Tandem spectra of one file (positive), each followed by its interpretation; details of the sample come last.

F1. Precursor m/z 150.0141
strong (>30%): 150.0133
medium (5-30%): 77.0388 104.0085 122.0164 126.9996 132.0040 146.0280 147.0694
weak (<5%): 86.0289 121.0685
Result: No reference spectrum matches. No formula scored well. Precursor loses H2O to 132.0040, CH2O2 to 104.0085. By mass alone: 77.0388 C6H5+. Retention 2.4 min.

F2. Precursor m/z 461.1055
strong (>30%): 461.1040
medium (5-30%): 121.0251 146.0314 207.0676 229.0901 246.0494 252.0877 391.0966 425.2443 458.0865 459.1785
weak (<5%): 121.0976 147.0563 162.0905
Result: Ion formula C20H22NaO11+; adduct and structure open. This ion alone may not settle the call. Retention 2.2 min.

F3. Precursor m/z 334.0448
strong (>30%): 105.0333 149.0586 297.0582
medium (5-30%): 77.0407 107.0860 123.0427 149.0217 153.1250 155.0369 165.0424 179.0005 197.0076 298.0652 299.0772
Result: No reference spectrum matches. Tentative formulas, best first: C12H17ClN3O2S2+ 0.18. By mass alone: 107.0860 C8H11+. Retention 1.7 min.

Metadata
Species: Citrus sinensis
Mass spectrometer: maXis 4G
Preparation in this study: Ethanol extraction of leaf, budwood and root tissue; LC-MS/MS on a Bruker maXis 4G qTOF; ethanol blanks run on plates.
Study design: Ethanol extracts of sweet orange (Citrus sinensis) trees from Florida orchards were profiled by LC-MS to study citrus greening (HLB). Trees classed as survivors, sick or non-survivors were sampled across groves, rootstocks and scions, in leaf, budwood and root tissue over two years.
Material: Budwood
Disease rating: 2
Setting: orchard grove
Genotype: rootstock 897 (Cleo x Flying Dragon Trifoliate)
Strain: Ruby Red scion
Health: Survivor
Extract: ethanol
Project: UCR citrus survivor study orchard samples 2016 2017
